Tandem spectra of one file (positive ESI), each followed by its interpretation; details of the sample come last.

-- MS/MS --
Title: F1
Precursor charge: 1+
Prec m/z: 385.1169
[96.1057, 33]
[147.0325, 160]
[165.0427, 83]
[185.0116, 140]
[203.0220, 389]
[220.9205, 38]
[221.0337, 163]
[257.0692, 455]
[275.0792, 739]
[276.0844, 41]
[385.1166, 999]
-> Likely metal adduct ion. Elutes at 3.9 min.

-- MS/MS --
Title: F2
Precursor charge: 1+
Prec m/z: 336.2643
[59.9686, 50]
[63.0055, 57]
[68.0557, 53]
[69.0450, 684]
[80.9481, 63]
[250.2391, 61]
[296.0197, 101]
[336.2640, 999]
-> Likely formula C19H33N3O2 ([M+H]+, ion C19H34N3O2+). A better scan would help confirm this. Elutes at 3.7 min.
Peak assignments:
  336.2640 C19H34N3O2+ (precursor)
  69.0450 C3H5N2+

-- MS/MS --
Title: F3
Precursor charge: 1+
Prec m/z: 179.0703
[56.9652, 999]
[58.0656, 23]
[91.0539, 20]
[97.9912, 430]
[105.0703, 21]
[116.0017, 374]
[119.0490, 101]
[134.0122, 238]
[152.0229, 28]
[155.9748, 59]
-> The ion is C10H11O3+. May be an in-source fragment. Much of the strong signal is not assigned to this ion. Elutes at 3.8 min.

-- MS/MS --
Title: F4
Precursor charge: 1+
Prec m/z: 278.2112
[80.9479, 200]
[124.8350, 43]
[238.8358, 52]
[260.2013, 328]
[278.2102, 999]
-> Likely formula C17H27NO2 ([M+H]+, ion C17H28NO2+). Elutes at 3.8 min.
Peak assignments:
  278.2102 C17H28NO2+ (precursor)
  260.2013 C17H26NO+ (H2O lost)
Candidates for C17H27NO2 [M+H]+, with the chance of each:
  CC1CC(O)C23CC4CN(C)CCC4C2C(=O)CC3C1 7%
  CC1CC2CC(=O)C3CCCN4CCCCC23C4(O)C1 4%
  something else 89%

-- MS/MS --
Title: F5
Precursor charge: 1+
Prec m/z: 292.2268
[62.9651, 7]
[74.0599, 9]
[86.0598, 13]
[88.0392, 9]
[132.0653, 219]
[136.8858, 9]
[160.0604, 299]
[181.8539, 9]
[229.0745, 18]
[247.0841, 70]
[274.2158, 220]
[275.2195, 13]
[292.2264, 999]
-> Tentative composition C18H30NO2+. Elutes at 4.0 min.

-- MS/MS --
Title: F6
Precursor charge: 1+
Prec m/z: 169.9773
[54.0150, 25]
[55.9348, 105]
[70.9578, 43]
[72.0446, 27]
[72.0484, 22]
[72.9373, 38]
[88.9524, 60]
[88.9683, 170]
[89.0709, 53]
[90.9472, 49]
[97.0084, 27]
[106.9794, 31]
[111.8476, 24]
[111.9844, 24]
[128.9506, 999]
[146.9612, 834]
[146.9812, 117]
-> Likely inorganic or metal-containing ion. Elutes at 3.8 min.

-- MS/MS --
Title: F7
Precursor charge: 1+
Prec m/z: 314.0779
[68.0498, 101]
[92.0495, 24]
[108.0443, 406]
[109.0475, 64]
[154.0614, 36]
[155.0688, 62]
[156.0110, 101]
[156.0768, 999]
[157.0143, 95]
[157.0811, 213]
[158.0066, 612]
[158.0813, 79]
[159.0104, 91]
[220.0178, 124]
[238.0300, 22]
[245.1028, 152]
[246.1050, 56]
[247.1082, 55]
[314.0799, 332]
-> Fragments with one fitting formula: 158.0813 C7H12NO3+, 156.0768 C6H10N3O2+, 108.0443 C6H6NO+, 68.0498 C4H6N+. Elutes at 3.6 min.

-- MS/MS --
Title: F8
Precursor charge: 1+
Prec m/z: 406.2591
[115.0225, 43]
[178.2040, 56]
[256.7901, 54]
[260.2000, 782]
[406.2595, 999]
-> Tentative composition C23H36NO5+. A better scan would help confirm this. Elutes at 4.0 min.
Peak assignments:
  406.2595 C23H36NO5+ (precursor)
  260.2000 C17H26NO+ (C6H10O4 lost)

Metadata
Species: Homo sapiens
Acquired on: Q Exactive
Study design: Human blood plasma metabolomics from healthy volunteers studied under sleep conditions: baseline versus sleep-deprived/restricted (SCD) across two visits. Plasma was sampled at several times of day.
Clinical group: sleep deprivation
Sampling clock time: 17:20
Method: C18 positive mode Q Exactive
Material: blood plasma
Time: Visit2
Extract: methanol-water (4:1)
Study: ONR Primary - Human-Plasma
